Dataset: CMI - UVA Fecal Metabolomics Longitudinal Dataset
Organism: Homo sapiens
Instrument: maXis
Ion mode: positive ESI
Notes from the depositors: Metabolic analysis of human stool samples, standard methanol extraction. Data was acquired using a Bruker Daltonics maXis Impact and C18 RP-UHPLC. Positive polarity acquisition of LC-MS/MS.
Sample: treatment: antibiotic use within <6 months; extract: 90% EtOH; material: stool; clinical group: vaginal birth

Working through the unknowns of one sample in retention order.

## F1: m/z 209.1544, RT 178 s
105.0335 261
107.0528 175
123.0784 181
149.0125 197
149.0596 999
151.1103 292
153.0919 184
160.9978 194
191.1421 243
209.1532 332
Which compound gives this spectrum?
Tentative composition C13H21O2+. Much of the strong signal is not assigned to this ion.

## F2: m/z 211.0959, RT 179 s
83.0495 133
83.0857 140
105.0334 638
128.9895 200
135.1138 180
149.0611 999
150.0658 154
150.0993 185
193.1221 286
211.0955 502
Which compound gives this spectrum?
Low-mass fragments fit 83.0857 C6H11+. Formula candidates: C11H15O4+ (34% of fragment height).

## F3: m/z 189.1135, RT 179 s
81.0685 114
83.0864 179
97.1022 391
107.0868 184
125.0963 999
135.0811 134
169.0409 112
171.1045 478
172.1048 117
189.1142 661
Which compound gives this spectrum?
Tentatively Azelaic acid, O=C(O)CCCCCCCC(=O)O (C9H16O4, [M+H]+). This scan alone may not settle the call. Estimated probability 0.63.
Fragment ions: m/z 83.0864 C6H11+; m/z 97.1022 C7H13+ loss of C2H4O4; m/z 107.0868 C8H11+ loss of CH6O4; m/z 125.0963 C8H13O+ loss of CH2O2 + H2O; m/z 135.0811 C9H11O+ loss of 3 H2O; m/z 189.1142 C9H17O4+ (precursor)
Structure candidates for C9H16O4 [M+H]+, most likely first: Azelaic acid, O=C(O)CCCCCCCC(=O)O (0.63); something else (0.37)

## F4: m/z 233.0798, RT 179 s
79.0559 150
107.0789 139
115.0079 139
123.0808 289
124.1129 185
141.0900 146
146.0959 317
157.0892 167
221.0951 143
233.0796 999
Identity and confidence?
Tentative composition C11H14NaO4+. Another ion of the same compound would help confirm this.

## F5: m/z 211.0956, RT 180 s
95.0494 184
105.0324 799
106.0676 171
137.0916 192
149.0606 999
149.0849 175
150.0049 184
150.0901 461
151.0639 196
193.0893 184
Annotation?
No confident match or formula.

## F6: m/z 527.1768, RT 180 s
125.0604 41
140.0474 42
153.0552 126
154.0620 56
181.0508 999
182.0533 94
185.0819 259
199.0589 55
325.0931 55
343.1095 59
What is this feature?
Tentatively COc1cc(C(=O)OCC2OC(Oc3cc(OC)c(OC)c(OC)c3)C(O)C(O)C2O)cc(OC)c1O or a related isomer (C24H30O13, [M+H]+). Likely class: Tannins. Estimated probability 0.53.
Fragment ions: m/z 125.0604 C7H9O2+; m/z 153.0552 C8H9O3+; m/z 181.0508 C9H9O4+; m/z 185.0819 C9H13O4+; m/z 325.0931 C15H17O8+
Structure candidates for C24H30O13 [M+H]+, most likely first: COc1cc(C(=O)OCC2OC(Oc3cc(OC)c(OC)c(OC)c3)C(O)C(O)C2O)cc(OC)c1O (0.12); COc1cc(OC)c(OC2OC(COC(=O)c3cc(OC)c(O)c(OC)c3)C(O)C(O)C2O)c(OC)c1 (in silico) (0.04); something else (0.84)

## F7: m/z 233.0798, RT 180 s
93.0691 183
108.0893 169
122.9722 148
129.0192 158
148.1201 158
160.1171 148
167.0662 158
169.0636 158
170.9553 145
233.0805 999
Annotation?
Neutral losses: CH2O2 + H2O to 169.0636.

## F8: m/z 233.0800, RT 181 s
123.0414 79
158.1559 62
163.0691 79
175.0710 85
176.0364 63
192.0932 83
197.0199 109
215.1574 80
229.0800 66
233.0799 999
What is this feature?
Tentative composition C11H14NaO4+. Another ion of the same compound would help confirm this.

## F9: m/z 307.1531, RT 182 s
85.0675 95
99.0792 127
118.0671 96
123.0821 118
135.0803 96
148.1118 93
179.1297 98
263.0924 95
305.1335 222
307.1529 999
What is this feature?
Tentative composition C15H24NaO5+. This scan alone may not settle the call.

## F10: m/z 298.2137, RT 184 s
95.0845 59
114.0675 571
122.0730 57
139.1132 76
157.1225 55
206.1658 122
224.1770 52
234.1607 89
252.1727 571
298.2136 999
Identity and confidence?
Neutral losses: C2H6O to 252.1727. Low-mass fragments fit 139.1132 C9H15O+. Formula candidates: C15H28N3O3+ (82% of fragment height).

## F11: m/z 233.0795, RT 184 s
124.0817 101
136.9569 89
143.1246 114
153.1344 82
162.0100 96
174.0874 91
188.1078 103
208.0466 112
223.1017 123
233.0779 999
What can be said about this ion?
Tentative composition C11H14NaO4+. Another ion of the same compound would help confirm this.

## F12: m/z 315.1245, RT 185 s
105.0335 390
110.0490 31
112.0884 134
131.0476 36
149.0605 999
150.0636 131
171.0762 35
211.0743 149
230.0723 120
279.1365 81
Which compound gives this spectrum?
Likely Diethylene glycol dibenzoate, O=C(OCCOCCOC(=O)c1ccccc1)c1ccccc1 or a close isomer (C18H18O5, [M+H]+). Estimated probability 0.82.
Fragment ions: m/z 105.0335 C7H5O+; m/z 149.0605 C9H9O2+; m/z 230.0723 C17H10O+•
Structure candidates for C18H18O5 [M+H]+, most likely first: Diethylene glycol dibenzoate, O=C(OCCOCCOC(=O)c1ccccc1)c1ccccc1 (0.43); something else (0.57)

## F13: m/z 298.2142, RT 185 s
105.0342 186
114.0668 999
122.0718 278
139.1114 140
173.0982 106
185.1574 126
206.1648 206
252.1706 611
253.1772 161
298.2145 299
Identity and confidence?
No confident match or formula.

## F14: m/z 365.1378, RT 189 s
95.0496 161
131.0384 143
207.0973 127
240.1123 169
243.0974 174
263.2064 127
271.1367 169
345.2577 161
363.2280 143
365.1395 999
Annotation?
Tentative composition C20H22NaO5+. This scan alone may not settle the call.

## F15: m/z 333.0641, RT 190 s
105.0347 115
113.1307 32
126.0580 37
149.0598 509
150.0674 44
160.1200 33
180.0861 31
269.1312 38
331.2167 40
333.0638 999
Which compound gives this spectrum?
Tentatively Sulfadimethoxine, COc1cc(NS(=O)(=O)c2ccc(N)cc2)nc(OC)n1 (C12H14N4O4S, [M+Na]+). Another ion of the same compound would help confirm this. Estimated probability 0.50.
Fragment ions: m/z 105.0347 C7H5O+; m/z 149.0598 C9H9O2+; m/z 150.0674 C7H8N3O+; m/z 333.0638 C12H14N4NaO4S+ (precursor)

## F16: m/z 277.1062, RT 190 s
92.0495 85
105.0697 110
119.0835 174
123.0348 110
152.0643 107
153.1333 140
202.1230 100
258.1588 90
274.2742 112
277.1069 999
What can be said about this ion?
Tentative composition C13H18NaO5+. Another ion of the same compound would help confirm this.

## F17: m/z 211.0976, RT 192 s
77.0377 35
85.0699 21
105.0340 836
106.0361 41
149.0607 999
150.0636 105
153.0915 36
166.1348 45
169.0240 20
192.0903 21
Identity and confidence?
Tentatively 2-(2-Hydroxyethoxy)ethyl benzoate, O=C(OCCOCCO)c1ccccc1 (C11H14O4, [M+H]+). This scan alone may not settle the call. Estimated probability 0.68.
Fragment ions: m/z 105.0340 C7H5O+; m/z 149.0607 C9H9O2+ loss of C2H6O2
Structure candidates for C11H14O4 [M+H]+, most likely first: 2-(2-Hydroxyethoxy)ethyl benzoate, O=C(OCCOCCO)c1ccccc1 (0.68); something else (0.32)

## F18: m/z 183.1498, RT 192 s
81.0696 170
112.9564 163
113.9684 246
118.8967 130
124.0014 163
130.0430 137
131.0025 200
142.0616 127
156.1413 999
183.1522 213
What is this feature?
Composition C10H19N2O+; not identified further. This scan alone may not settle the call. Much of the strong signal is not assigned to this ion.

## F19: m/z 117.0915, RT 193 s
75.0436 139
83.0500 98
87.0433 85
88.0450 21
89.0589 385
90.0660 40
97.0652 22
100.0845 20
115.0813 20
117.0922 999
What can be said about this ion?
Composition C6H13O2+; not identified further. This scan alone may not settle the call.

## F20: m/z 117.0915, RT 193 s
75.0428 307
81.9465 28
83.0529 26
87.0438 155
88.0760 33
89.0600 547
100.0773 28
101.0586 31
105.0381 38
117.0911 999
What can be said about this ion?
Likely formula C6H12O2 ([M+H]+, ion C6H13O2+). This scan alone may not settle the call. Estimated probability 0.84.
Fragment ions: m/z 87.0438 C4H7O2+ loss of C2H6; m/z 89.0600 C4H9O2+ loss of C2H4; m/z 117.0911 C6H13O2+ (precursor)
Structure candidates for C6H12O2 [M+H]+, most likely first: hexanoate, CCCCCC(=O)O (0.34); Methyl pentanoate, CCCCC(=O)OC (0.10); 2-ethylbutyric acid, CCC(CC)C(=O)O (0.06); 4-Methylvaleric acid, CC(C)CCC(=O)O (0.04); 2-Methylvaleric Acid, CCCC(C)C(=O)O (0.04); something else (0.42)

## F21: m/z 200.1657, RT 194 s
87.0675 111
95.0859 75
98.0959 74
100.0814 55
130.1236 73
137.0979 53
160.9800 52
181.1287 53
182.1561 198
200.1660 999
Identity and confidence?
Tentative composition C11H22NO2+.

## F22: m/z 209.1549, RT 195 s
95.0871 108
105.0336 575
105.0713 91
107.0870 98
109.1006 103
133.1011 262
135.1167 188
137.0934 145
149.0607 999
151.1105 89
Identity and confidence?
Composition C13H21O2+; not identified further. This scan alone may not settle the call. Much of the strong signal is not assigned to this ion.

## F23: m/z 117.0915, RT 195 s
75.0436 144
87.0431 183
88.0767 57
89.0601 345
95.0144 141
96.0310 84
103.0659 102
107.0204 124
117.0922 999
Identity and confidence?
Likely formula C6H12O2 ([M+H]+, ion C6H13O2+).

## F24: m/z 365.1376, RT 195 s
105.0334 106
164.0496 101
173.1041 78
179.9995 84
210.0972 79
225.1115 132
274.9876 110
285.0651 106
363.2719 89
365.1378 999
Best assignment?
Tentative composition C20H22NaO5+. This scan alone may not settle the call.

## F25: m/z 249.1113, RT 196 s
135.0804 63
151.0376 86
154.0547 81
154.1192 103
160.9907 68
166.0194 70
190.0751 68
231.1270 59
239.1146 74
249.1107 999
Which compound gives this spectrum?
Tentative composition C12H18NaO4+. This scan alone may not settle the call.

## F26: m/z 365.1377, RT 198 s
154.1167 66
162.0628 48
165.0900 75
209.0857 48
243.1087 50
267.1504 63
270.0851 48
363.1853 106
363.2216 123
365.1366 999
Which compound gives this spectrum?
Tentative composition C20H22NaO5+. This scan alone may not settle the call.

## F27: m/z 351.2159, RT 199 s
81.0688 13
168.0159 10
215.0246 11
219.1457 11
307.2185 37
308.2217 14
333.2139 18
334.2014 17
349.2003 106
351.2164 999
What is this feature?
Tentative composition C18H32NaO5+. This scan alone may not settle the call.

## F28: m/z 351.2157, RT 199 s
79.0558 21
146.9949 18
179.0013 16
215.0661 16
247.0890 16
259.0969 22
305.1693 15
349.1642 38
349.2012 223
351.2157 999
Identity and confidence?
Tentative composition C18H32NaO5+. This scan alone may not settle the call.

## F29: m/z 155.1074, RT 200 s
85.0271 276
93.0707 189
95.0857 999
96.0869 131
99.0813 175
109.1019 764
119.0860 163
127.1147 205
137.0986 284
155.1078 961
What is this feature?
Likely formula C9H14O2 ([M+H]+, ion C9H15O2+). Likely class: Lactones. This scan alone may not settle the call. Estimated probability 0.92.
Fragment ions: m/z 93.0707 C7H9+ loss of C2H6O2; m/z 95.0857 C7H11+ loss of C2H4O2; m/z 99.0813 C6H11O+ loss of C3H4O; m/z 109.1019 C8H13+ loss of CH2O2; m/z 119.0860 C9H11+ loss of 2 H2O; m/z 155.1078 C9H15O2+ (precursor)
Structure candidates for C9H14O2 [M+H]+, most likely first: Octahydrocoumarin, trans-(-)-, O=C1CCC2CCCCC2O1 (0.30); 5-pent-1-enyloxolan-2-one, CCCC=CC1CCC(=O)O1 (0.16); 5-(3-methylbut-1-enyl)oxolan-2-one, CC(C)C=CC1CCC(=O)O1 (0.04); 5-(2,2-dimethylcyclopropyl)oxolan-2-one, CC1(C)CC1C1CCC(=O)O1 (0.03); something else (0.47)

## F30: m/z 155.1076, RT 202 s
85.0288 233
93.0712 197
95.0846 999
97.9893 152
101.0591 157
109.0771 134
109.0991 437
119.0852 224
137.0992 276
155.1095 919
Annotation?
Low-mass fragments fit 109.0771 C6H9N2+, 93.0712 C7H9+, 85.0288 C4H5O2+.

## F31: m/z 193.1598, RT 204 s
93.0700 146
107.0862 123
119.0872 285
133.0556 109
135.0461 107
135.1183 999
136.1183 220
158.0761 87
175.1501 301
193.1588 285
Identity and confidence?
Likely formula C13H20O ([M+H]+, ion C13H21O+). This scan alone may not settle the call. Estimated probability 0.72.
Fragment ions: m/z 93.0700 C7H9+; m/z 107.0862 C8H11+ loss of C5H10O; m/z 135.1183 C10H15+ loss of C3H6O; m/z 193.1588 C13H21O+ (precursor)
Structure candidates for C13H20O [M+H]+, most likely first: 1-(3-methyl-6-prop-1-en-2-ylcyclohex-2-en-1-yl)propan-2-one, C=C(C)C1CCC(C)=CC1CC(C)=O (0.07); CC(=O)CCC1=C(C)C=CCC1(C)C (0.06); something else (0.87)

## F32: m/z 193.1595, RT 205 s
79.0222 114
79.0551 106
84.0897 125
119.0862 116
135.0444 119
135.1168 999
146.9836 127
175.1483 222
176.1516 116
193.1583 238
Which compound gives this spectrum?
Likely formula C13H20O ([M+H]+, ion C13H21O+). Estimated probability 0.86.
Fragment ions: m/z 79.0551 C6H7+; m/z 119.0862 C9H11+ loss of C4H10O; m/z 135.1168 C10H15+ loss of C3H6O; m/z 175.1483 C13H19+ loss of H2O; m/z 193.1583 C13H21O+ (precursor)
Structure candidates for C13H20O [M+H]+, most likely first: Ionone, CC(=O)C=CC1C(C)=CCCC1(C)C (0.22); beta-ionone, CC(=O)C=CC1=C(C)CCCC1(C)C (0.11); gamma-ionone, C=C1CCCC(C)(C)C1C=CC(C)=O (0.08); 4-(3,5,6-trimethylcyclohex-2-en-1-yl)but-3-en-2-one, CC(=O)C=CC1C=C(C)CC(C)C1C (0.07); something else (0.52)

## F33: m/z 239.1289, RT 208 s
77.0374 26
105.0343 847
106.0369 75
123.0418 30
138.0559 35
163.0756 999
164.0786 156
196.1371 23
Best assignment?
Likely formula C13H18O4 ([M+H]+, ion C13H19O4+). This scan alone may not settle the call. Estimated probability 0.92.
Fragment ions: m/z 105.0343 C7H5O+; m/z 163.0756 C10H11O2+ loss of C3H8O2
Structure candidates for C13H18O4 [M+H]+, most likely first: 1-(2-hydroxypropoxy)propan-2-yl benzoate, CC(O)COCC(C)OC(=O)c1ccccc1 (0.17); 1-(1-hydroxypropan-2-yloxy)propan-2-yl benzoate, CC(CO)OCC(C)OC(=O)c1ccccc1 (0.08); 2-(2-hydroxypropoxy)propyl benzoate, CC(O)COC(C)COC(=O)c1ccccc1 (0.08); 3-(3-hydroxypropoxy)propyl benzoate, O=C(OCCCOCCCO)c1ccccc1 (0.05); 2-(1-hydroxypropan-2-yloxy)propyl benzoate, CC(CO)OC(C)COC(=O)c1ccccc1 (0.04); something else (0.58)

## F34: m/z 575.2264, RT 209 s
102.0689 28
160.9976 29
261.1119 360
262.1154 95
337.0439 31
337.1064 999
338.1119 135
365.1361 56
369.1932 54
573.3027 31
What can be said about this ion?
Tentative composition C31H36NaO9+. Estimated probability 0.60.
Fragment ions: m/z 365.1361 C20H22NaO5+; m/z 369.1932 C19H29O7+
